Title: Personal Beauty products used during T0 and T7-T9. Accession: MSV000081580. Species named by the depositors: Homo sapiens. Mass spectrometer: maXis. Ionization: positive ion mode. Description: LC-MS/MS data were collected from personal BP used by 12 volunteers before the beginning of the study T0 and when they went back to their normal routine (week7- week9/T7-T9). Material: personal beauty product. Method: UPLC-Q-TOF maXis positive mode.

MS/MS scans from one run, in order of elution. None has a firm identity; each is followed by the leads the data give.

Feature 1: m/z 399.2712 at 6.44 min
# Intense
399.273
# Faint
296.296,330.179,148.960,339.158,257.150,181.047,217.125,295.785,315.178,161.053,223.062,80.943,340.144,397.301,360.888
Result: Best ion formula, uncertain: C20H40NaO6+. Another ion of the same compound would help confirm this.

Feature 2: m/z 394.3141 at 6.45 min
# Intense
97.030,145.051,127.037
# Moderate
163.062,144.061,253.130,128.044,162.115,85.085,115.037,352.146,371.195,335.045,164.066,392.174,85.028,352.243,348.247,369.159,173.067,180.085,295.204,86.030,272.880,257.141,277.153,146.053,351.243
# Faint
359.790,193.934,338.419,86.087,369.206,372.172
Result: Best ion formula, uncertain: C20H44NO6+. A better scan would help confirm this. Much of the strong signal is not assigned to this ion.

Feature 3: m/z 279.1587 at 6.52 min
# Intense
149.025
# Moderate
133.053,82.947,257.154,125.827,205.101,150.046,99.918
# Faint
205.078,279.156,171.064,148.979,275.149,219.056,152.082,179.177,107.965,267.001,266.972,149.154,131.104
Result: Best ion formula, uncertain: C16H23O4+.

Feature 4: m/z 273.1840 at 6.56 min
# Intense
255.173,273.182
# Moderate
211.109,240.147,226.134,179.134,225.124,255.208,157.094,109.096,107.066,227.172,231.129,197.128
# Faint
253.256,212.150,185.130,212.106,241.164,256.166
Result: Tentatively Galaxolidone, CC1COC(=O)c2cc3c(cc21)C(C)(C)C(C)C3(C)C (C18H24O2, [M+H]+). Much of the strong signal is not assigned to this ion.

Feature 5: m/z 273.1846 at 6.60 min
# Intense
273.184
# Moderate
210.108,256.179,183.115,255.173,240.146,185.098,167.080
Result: Best ion formula, uncertain: C18H25O2+.

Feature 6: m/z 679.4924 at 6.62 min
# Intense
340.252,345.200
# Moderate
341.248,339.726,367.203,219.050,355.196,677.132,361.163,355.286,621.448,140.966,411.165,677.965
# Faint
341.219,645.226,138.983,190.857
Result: Possibly a dimer of the ion at 340.252. Ranked ion formulas (unconfirmed): C36H72O9P+ 0.42. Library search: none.

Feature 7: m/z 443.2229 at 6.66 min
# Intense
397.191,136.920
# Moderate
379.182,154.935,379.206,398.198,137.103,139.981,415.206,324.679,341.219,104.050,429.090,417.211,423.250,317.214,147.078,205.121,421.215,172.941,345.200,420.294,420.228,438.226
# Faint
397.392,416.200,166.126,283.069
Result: Precursor loses CH3NO to 398.198, CH2O2 + H2O to 379.206. Low-mass fragments fit 104.050 C7H6N+. Formula: undetermined. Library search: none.

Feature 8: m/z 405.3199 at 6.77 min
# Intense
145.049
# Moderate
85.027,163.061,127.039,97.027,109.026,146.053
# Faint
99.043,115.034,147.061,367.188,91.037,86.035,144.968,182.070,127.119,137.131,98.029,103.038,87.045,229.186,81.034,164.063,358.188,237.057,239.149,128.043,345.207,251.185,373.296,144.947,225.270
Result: Tentatively 2-hexadecoxy-6-(hydroxymethyl)oxane-3,4,5-triol, CCCCCCCCCCCCCCCCOC1OC(CO)C(O)C(O)C1O or a related isomer (C22H44O6, [M+H]+). Likely class: Fatty Acyls.
Annotated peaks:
  239.149 C10H23O6+ loss of C12H22
  163.061 C6H11O5+
  145.049 C6H9O4+
  127.039 C6H7O3+
  103.038 C4H7O3+
  99.043 C5H7O2+
  97.027 C5H5O2+
  91.037 C3H7O3+
  87.045 C4H7O2+
  85.027 C4H5O2+
  81.034 C5H5O+
Structure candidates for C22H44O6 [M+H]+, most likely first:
  0.49 2-hexadecoxy-6-(hydroxymethyl)oxane-3,4,5-triol, CCCCCCCCCCCCCCCCOC1OC(CO)C(O)C(O)C1O
  0.51 not listed

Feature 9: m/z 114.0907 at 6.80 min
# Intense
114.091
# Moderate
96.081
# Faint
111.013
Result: Likely formula C6H11NO ([M+H]+, ion C6H12NO+). A better scan would help confirm this.
Annotated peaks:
  114.091 C6H12NO+ precursor
  96.081 C6H10N+ loss of H2O

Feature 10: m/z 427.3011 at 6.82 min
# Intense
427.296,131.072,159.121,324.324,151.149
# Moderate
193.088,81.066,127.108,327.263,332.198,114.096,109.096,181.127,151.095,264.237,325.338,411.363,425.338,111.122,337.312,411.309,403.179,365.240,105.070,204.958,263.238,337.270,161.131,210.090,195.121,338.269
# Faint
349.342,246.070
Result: Low-mass fragments fit 151.149 C11H19+, 105.070 C8H9+. Formula: undetermined. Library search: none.

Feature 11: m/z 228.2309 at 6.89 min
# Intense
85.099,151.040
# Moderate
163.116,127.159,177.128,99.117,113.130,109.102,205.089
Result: Best ion formula, uncertain: C14H30NO+. Much of the strong signal is not assigned to this ion.

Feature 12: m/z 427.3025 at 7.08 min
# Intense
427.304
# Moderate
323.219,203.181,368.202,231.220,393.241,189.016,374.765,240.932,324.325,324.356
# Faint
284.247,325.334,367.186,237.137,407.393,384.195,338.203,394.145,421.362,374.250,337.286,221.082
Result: Best ion formula, uncertain: C22H44NaO6+. Another ion of the same compound would help confirm this.

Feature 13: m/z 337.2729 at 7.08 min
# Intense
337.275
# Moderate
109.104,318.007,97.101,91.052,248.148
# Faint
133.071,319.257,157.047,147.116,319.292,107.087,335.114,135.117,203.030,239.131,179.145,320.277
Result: The ion is C21H37O3+. A better scan would help confirm this.

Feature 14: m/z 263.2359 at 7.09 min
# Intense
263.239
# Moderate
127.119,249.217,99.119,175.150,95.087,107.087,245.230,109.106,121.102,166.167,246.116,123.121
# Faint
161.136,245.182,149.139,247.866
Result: The ion is C18H31O+. A better scan would help confirm this. Much of the strong signal is not assigned to this ion.

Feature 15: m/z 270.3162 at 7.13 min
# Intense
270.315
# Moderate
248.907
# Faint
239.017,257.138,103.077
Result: Best ion formula, uncertain: C18H40N+.

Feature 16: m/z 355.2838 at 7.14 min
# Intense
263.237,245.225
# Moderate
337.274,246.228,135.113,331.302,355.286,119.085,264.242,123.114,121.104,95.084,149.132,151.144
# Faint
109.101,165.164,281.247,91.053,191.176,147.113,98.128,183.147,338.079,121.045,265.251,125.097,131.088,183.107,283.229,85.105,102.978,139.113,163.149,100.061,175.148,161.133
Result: Likely the lipid MG 18:2 (C21H38O4, [M+H]+).
Annotated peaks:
  355.286 C21H39O4+ precursor
  337.274 C21H37O3+ loss of H2O
  281.247 C18H33O2+ loss of C3H6O2
  265.251 C18H33O+ loss of C3H6O3
  263.237 C18H31O+ loss of C3H8O3
  245.225 C18H29+ loss of C3H10O4
  175.148 C13H19+ loss of C8H20O4
  165.164 C12H21+ loss of C9H18O4
  163.149 C12H19+ loss of C9H20O4
  161.133 C12H17+ loss of C9H22O4
  149.132 C11H17+
  125.097 C8H13O+
  119.085 C9H11+
  109.101 C8H13+
  91.053 C7H7+
